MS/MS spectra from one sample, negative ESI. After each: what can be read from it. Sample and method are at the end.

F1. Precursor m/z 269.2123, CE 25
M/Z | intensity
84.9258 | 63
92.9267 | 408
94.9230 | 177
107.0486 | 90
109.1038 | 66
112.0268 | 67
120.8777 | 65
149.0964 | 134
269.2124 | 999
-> Ion formula probably C16H29O3-. This scan alone may not settle the call. The spectrum may be mixed. Retention 20.1 min.

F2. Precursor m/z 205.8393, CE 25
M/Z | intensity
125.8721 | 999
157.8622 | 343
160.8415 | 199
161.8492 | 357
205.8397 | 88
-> Reads as inorganic or metal-containing ion. Confidence 0.80. Retention 20.1 min.

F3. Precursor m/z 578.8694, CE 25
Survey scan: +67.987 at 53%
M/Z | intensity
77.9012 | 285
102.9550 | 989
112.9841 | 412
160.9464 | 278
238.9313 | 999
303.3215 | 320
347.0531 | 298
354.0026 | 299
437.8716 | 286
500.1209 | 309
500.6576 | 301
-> Reads as inorganic or metal-containing ion. Confidence 0.65. Retention 20.1 min.

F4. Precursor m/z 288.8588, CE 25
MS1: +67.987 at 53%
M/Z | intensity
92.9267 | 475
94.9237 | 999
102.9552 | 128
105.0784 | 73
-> Reads as inorganic or metal-containing ion. Confidence 0.80. Retention 20.1 min.

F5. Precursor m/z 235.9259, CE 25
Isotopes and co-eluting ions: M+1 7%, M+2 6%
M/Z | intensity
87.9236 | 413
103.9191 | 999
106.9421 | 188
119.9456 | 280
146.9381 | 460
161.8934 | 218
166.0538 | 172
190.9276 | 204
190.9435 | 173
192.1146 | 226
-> Reads as inorganic or metal-containing ion. Confidence 0.80. Retention 20.1 min.

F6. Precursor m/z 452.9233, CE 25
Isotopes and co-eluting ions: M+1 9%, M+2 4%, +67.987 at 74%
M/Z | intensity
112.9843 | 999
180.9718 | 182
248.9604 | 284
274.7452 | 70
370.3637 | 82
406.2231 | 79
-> Reads as inorganic or metal-containing ion. Confidence 0.80. Retention 20.1 min.

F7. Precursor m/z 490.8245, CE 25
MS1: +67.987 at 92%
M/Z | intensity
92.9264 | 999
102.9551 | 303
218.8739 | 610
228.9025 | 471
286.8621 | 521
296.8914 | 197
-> Reads as inorganic or metal-containing ion. Confidence 0.80. Retention 20.1 min.

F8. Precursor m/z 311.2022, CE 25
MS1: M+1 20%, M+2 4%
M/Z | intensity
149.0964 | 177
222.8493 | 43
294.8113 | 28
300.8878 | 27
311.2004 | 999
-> Ion formula probably C21H27O2-. Confidence 0.54. Retention 20.1 min.
Peaks: 149.0964 C10H13O- (C11H14O lost); 311.2004 C21H27O2- (precursor)

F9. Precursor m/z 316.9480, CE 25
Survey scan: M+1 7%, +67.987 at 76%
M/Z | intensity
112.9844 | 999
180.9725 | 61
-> Reads as inorganic or metal-containing ion. Confidence 0.65. Retention 20.1 min.

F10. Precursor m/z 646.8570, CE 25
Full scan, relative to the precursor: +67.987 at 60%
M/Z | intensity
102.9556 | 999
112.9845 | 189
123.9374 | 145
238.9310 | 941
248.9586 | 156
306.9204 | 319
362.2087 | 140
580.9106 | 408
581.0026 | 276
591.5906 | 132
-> Reads as inorganic or metal-containing ion. Confidence 0.80. Retention 20.1 min.

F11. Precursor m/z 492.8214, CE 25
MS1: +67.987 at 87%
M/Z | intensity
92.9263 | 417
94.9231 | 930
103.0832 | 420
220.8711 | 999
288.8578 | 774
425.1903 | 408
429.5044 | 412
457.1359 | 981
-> Reads as inorganic or metal-containing ion. Confidence 0.80. Retention 20.1 min.

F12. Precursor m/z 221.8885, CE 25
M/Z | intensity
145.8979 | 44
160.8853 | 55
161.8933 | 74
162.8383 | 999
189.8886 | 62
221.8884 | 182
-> Reads as inorganic or metal-containing ion. Confidence 0.80. Retention 20.1 min.

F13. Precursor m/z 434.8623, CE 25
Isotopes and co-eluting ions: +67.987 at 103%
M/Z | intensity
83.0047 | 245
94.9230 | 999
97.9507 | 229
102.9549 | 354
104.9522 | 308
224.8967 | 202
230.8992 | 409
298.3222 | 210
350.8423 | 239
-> Reads as inorganic or metal-containing ion. Confidence 0.80. Retention 20.1 min.

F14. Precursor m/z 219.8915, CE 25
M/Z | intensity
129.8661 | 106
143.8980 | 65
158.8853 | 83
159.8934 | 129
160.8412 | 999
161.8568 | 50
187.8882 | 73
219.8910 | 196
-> Reads as inorganic or metal-containing ion. Confidence 0.80. Retention 20.1 min.

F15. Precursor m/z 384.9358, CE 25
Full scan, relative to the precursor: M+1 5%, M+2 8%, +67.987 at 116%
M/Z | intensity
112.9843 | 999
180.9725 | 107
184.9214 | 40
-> Reads as inorganic or metal-containing ion. Confidence 0.65. Retention 20.1 min.

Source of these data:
Organism or sample type: Homo sapiens
Mass spectrometer: Thermo Q Exactive Orbitrap
Sample metadata: genotype: STBD1 knockdown (shSTBD1); medium: DMEM with 10% fetal bovine serum; method: negative ion mode; strain: RCC4; material: renal cancer cells; extract: methanol-chloroform lipid extraction
Data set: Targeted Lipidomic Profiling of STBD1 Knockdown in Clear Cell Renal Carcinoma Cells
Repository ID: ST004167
